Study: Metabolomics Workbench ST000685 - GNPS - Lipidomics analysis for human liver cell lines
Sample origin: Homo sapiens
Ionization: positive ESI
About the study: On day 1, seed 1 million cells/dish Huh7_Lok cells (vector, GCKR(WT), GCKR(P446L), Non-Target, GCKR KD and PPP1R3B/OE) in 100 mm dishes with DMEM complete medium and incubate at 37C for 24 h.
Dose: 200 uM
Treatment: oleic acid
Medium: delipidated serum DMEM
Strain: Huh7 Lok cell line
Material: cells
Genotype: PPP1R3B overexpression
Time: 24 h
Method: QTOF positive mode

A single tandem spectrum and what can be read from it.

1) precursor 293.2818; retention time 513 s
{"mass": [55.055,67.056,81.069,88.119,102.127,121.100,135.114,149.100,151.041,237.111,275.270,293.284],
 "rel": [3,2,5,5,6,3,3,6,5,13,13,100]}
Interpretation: Neutral losses: H2O to 275.270. By mass alone: 81.069 C6H9+, 55.055 C4H7+.
